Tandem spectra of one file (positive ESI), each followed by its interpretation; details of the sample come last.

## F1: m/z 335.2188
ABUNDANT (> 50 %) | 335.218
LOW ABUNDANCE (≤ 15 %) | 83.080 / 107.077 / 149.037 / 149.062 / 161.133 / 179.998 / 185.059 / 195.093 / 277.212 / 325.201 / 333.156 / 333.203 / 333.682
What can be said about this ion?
Tentative composition C18H32NaO4+. This scan alone may not settle the call. Retention time: 4.1 min.

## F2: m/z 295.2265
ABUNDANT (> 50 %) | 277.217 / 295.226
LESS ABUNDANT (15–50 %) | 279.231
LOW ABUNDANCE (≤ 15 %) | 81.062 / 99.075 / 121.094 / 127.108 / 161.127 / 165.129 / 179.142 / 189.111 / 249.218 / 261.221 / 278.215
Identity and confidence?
Composition C18H31O3+; not identified further. Retention time: 4.1 min.

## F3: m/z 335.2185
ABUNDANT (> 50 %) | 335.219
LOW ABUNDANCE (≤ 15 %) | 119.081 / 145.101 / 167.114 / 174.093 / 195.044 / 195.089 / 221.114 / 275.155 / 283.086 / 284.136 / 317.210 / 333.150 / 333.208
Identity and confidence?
Tentative composition C18H32NaO4+. This scan alone may not settle the call. Retention time: 4.1 min.

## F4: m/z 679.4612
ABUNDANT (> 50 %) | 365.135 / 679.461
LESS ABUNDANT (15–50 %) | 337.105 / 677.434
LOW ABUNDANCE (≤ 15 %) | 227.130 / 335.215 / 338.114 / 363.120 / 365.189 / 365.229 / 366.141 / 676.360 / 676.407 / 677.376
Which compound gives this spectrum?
Tentative composition C33H68NaO12+. Another ion of the same compound would help confirm this. Retention time: 4.1 min.

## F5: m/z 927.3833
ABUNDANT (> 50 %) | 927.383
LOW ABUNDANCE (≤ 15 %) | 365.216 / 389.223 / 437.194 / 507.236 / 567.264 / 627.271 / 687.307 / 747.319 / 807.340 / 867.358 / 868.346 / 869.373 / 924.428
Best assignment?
Precursor loses C2H4O2 to 867.358, C6H12O6 to 747.319. Retention time: 4.0 min.

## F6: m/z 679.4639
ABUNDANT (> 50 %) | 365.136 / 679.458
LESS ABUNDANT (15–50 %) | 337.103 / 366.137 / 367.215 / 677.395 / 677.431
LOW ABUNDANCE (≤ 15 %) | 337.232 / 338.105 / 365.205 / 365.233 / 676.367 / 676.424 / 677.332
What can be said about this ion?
Tentative composition C33H68NaO12+. Another ion of the same compound would help confirm this. Retention time: 4.1 min.

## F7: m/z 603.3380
ABUNDANT (> 50 %) | 397.222 [C21H33O7+] / 415.232 [C21H35O8+]
LESS ABUNDANT (15–50 %) | 227.126 [C12H19O4+] / 416.233 / 567.316 [C30H47O10+ loss of 2 H2O] / 585.327 [C30H49O11+ loss of H2O] / 586.330
LOW ABUNDANCE (≤ 15 %) | 171.099 [C9H15O3+] / 189.109 [C9H17O4+] / 228.128 / 245.135 [C12H21O5+] / 398.225 / 549.305 [C30H45O9+ loss of 3 H2O] / 568.320
Annotation?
Tentative composition C30H51O12+. Retention time: 4.0 min.

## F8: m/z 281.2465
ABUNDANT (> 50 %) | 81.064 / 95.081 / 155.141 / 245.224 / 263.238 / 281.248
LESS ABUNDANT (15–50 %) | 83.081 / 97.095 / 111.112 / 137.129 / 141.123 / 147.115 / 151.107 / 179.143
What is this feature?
Tentative composition C18H33O2+. Some main peaks are unassigned, so the spectrum may be mixed. Retention time: 4.2 min.

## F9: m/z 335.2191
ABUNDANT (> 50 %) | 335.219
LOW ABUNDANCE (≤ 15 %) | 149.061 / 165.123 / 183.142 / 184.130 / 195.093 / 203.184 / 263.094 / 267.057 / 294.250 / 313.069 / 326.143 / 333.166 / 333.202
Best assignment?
Tentative composition C18H32NaO4+. This scan alone may not settle the call. Retention time: 4.1 min.

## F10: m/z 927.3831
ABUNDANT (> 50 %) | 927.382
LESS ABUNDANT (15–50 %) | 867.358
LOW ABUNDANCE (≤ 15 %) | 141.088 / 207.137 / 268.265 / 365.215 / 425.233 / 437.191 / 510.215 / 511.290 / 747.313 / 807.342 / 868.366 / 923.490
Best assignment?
Precursor loses C2H4O2 to 867.358, C6H12O6 to 747.313. Retention time: 4.0 min.

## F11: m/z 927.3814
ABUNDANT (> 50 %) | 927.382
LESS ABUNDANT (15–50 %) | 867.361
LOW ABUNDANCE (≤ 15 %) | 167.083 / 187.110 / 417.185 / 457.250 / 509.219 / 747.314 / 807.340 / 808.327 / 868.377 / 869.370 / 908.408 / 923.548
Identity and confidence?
Precursor loses C2H4O2 to 867.361, C6H12O6 to 747.314. Retention time: 4.0 min.

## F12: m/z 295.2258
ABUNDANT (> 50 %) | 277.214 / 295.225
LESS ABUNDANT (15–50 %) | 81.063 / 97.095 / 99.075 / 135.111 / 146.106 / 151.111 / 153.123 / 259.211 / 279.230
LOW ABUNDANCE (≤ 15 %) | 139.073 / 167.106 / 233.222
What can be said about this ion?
Composition C18H31O3+; not identified further. Retention time: 4.1 min.

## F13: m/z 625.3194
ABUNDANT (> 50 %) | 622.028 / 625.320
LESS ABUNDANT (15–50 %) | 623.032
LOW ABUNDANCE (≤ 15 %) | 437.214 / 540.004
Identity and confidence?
Tentative composition C30H50NaO12+. Another ion of the same compound would help confirm this. Some main peaks are unassigned, so the spectrum may be mixed. Retention time: 4.0 min.

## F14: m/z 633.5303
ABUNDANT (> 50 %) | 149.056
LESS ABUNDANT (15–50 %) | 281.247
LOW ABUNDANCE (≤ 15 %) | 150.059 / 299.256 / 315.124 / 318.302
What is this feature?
Tentative composition C36H73O8+. Some main peaks are unassigned, so the spectrum may be mixed. Retention time: 4.2 min.

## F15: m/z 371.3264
ABUNDANT (> 50 %) | 268.263 [C17H34NO+]
LOW ABUNDANCE (≤ 15 %) | 269.266 / 371.327 [precursor]
Which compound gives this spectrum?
Tentative composition C21H43N2O3+. Estimated probability 0.77. Retention time: 4.0 min.

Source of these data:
Organism or sample type: Homo sapiens
MS platform: maXis
Study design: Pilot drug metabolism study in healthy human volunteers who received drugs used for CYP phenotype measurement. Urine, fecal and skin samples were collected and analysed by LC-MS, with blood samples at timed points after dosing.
This injection: clinical group: healthy; material: skin
Title: DrugMetabolism
